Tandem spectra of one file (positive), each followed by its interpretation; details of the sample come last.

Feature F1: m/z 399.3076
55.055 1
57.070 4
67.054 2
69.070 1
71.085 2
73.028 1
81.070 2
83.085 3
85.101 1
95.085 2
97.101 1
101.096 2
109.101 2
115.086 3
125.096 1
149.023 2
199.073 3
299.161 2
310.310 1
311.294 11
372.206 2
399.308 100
Likely formula C21H44O5 ([M+Na]+, ion C21H44NaO5+). Class: Organooxygen compounds. Another ion of the same compound would help confirm this. Confidence 0.87. Elutes at 7.8 min.
Assigned peaks: 55.055 C4H7+; 57.070 C4H9+; 67.054 C5H7+; 69.070 C5H9+; 71.085 C5H11+; 73.028 C3H5O2+; 81.070 C6H9+; 83.085 C6H11+; 85.101 C6H13+; 95.085 C7H11+; 97.101 C7H13+; 101.096 C6H13O+; 109.101 C8H13+; 125.096 C8H13O+; 311.294 C20H39O2+; 399.308 C21H44NaO5+ (precursor)

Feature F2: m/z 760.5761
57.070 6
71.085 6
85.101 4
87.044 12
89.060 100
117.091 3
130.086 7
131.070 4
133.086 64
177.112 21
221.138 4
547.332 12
Likely formula C38H78O13 ([M+NH4]+, ion C38H82NO13+). Class: Organooxygen compounds. Confidence 0.79. Elutes at 7.8 min.
Structure candidates for C38H78O13 [M+NH4]+, most likely first: CCCCCCCCCCCCCCOCCOCCOCCOCCOCCOCCOCCOCCOCCOCCOCCOCCO, p=36%; CCCCCCCCCCCCC(C)OCCOCCOCCOCCOCCOCCOCCOCCOCCOCCOCCOCCO (in silico), p=3%; none of these, p=61%
Assigned peaks: 57.070 C4H9+; 71.085 C5H11+; 85.101 C6H13+; 87.044 C4H7O2+; 89.060 C4H9O2+; 133.086 C6H13O3+; 177.112 C8H17O4+; 221.138 C10H21O5+; 547.332 C24H51O13+

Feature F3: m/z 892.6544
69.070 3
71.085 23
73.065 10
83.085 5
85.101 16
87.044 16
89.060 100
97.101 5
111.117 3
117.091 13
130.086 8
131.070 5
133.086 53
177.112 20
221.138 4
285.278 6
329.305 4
[M+NH4]+ of C44H90O16; a weak lead is CCCCCCCCCCCCCCOCCOCCOCCOCCOCCOCCOCCOCCOCCOCCOCCOCCOCCOCCOCCO or something close to it. Confidence 0.52. Elutes at 7.8 min.
Structure candidates for C44H90O16 [M+NH4]+, most likely first: CCCCCCCCCCCCCCOCCOCCOCCOCCOCCOCCOCCOCCOCCOCCOCCOCCOCCOCCOCCO, p=33%; none of these, p=67%
Assigned peaks: 71.085 C5H11+; 73.065 C4H9O+; 83.085 C6H11+; 85.101 C6H13+; 87.044 C4H7O2+; 89.060 C4H9O2+; 97.101 C7H13+; 117.091 C6H13O2+; 131.070 C6H11O3+; 133.086 C6H13O3+; 177.112 C8H17O4+; 285.278 C18H37O2+; 329.305 C20H41O3+

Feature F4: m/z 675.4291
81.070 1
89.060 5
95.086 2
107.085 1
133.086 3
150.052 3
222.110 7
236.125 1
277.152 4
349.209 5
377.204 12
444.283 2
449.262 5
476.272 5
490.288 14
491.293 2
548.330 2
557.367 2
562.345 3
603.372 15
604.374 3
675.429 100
Likely formula C34H60N4O8 ([M+Na]+, ion C34H60N4NaO8+). Class: Peptidomimetics. A better scan would help confirm this. Confidence 0.90. Elutes at 7.9 min.
Structure candidates for C34H60N4O8 [M+Na]+, most likely first: CC(C)CC1NC(=O)C(C(C)C)NC(=O)C(C(C)C)OC(=O)C(CC(C)C)N(C)C(=O)C(C(C)C)NC(=O)C(CC(C)C)OC1=O, p=5%; Sporidesmolide II, CCC(C)C1N=C(O)C(C(C)C)OC(=O)C(CC(C)C)N(C)C(=O)C(C(C)C)N=C(O)C(C(C)C)OC(=O)C(CC(C)C)N=C1O, p=4%; CC(C)CC1C(=O)OC(C(C)C)C(=O)NC(C(C)C)C(=O)N(C)C(CC(C)C)C(=O)OC(C(C)C)C(=O)NC(C(C)C)C(=O)N1C (in silico), p=3%; none of these, p=88%
Assigned peaks: 81.070 C6H9+; 95.086 C7H11+; 107.085 C8H11+; 150.052 C6H9NNaO2+; 222.110 C10H17NNaO3+; 236.125 C11H19NNaO3+; 277.152 C13H22N2NaO3+; 444.283 C23H39N3NaO4+; 449.262 C22H38N2NaO6+; 476.272 C23H39N3NaO6+; 490.288 C24H41N3NaO6+; 548.330 C27H47N3NaO7+; 557.367 C29H50N4NaO5+; 562.345 C28H49N3NaO7+; 603.372 C30H52N4NaO7+; 675.429 C34H60N4NaO8+ (precursor)

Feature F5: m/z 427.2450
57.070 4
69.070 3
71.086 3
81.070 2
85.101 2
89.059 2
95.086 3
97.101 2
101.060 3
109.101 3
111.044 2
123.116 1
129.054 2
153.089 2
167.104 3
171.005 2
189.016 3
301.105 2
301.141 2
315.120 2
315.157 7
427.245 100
Likely formula C24H36O5 ([M+Na]+, ion C24H36NaO5+). Class: Benzene and substituted derivatives. A better scan would help confirm this. Confidence 0.91. Elutes at 7.9 min.
Structure candidates for C24H36O5 [M+Na]+, most likely first: CCCCC(CC)COC(=O)c1ccccc1C(=O)OCC(CC)CCC(C)=O (in silico), p=8%; 2-O-octanoyl 1-O-octyl benzene-1,2-dicarboxylate, CCCCCCCCOC(=O)c1ccccc1C(=O)OC(=O)CCCCCCC, p=4%; none of these, p=88%
Assigned peaks: 57.070 C4H9+; 69.070 C5H9+; 71.086 C5H11+; 81.070 C6H9+; 85.101 C6H13+; 95.086 C7H11+; 97.101 C7H13+; 101.060 C5H9O2+; 109.101 C8H13+; 111.044 C6H7O2+; 123.116 C9H15+; 129.054 C6H9O3+; 153.089 C7H14NaO2+; 167.104 C8H16NaO2+; 189.016 C8H6NaO4+; 301.105 C15H18NaO5+; 301.141 C16H22NaO4+; 315.120 C16H20NaO5+; 315.157 C17H24NaO4+; 427.245 C24H36NaO5+ (precursor)

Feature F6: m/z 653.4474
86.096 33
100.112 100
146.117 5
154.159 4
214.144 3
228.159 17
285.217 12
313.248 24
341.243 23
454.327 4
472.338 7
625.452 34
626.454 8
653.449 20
[M+H]+ of C34H60N4O8; a weak lead is Sporidesmolide II, CCC(C)C1N=C(O)C(C(C)C)OC(=O)C(CC(C)C)N(C)C(=O)C(C(C)C)N=C(O)C(C(C)C)OC(=O)C(CC(C)C)N=C1O or something close to it. Class: Peptidomimetics. Confidence 0.61. Elutes at 7.9 min.
Structure candidates for C34H60N4O8 [M+H]+, most likely first: Sporidesmolide II, CCC(C)C1N=C(O)C(C(C)C)OC(=O)C(CC(C)C)N(C)C(=O)C(C(C)C)N=C(O)C(C(C)C)OC(=O)C(CC(C)C)N=C1O, p=61%; CC(C)CC1NC(=O)C(C(C)C)NC(=O)C(C(C)C)OC(=O)C(CC(C)C)N(C)C(=O)C(C(C)C)NC(=O)C(CC(C)C)OC1=O, p=8%; none of these, p=31%
Assigned peaks: 86.096 C5H12N+; 100.112 C6H14N+; 146.117 C7H16NO2+; 228.159 C12H22NO3+; 285.217 C15H29N2O3+; 313.248 C17H33N2O3+; 341.243 C18H33N2O4+; 472.338 C24H46N3O6+; 625.452 C33H61N4O7+; 653.449 C34H61N4O8+ (precursor)

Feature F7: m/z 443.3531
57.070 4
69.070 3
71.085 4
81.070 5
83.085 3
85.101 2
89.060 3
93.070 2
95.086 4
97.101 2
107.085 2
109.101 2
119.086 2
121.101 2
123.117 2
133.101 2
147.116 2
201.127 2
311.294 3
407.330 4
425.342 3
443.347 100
Precursor loses H2O to 425.342. By mass alone: 147.116 C11H15+, 133.101 C10H13+, 123.117 C9H15+, 121.101 C9H13+, 119.086 C9H11+, 109.101 C8H13+, 107.085 C8H11+, 97.101 C7H13+, 95.086 C7H11+, 93.070 C7H9+, 89.060 C4H9O2+, 85.101 C6H13+, 83.085 C6H11+, 81.070 C6H9+, 71.085 C5H11+, 69.070 C5H9+, 57.070 C4H9+. Commonly read as 89.060 (polyethylene glycol unit), though other structures fit. No confident formula. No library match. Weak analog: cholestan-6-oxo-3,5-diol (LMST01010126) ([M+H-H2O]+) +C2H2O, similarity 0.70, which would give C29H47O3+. Elutes at 7.9 min.

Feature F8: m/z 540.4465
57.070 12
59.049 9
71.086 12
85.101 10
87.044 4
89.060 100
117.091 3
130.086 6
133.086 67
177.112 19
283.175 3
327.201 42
[M+NH4]+ of C28H58O8; a weak lead is CCCCCCCCCCCCCCOCCOCCOCCOCCOCCOCCOCCO or something close to it. Class: Organooxygen compounds. Confidence 0.59. Elutes at 7.9 min.
Structure candidates for C28H58O8 [M+NH4]+, most likely first: CCCCCCCCCCCCCCOCCOCCOCCOCCOCCOCCOCCO, p=59%; none of these, p=41%
Assigned peaks: 57.070 C4H9+; 59.049 C3H7O+; 71.086 C5H11+; 85.101 C6H13+; 327.201 C14H31O8+

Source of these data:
Source given for the study: built environment
Instrument: Q Exactive
Preparation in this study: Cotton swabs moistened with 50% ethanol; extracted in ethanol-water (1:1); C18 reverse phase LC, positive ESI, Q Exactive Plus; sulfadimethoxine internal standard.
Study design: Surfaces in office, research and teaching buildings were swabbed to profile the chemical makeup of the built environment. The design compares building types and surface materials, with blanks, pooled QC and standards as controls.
Setting: research building
Method: C18 positive ESI Q Exactive Plus
Extract: 50% ethanol
Material: cloth surface swab
Surface location: floor_office
Title: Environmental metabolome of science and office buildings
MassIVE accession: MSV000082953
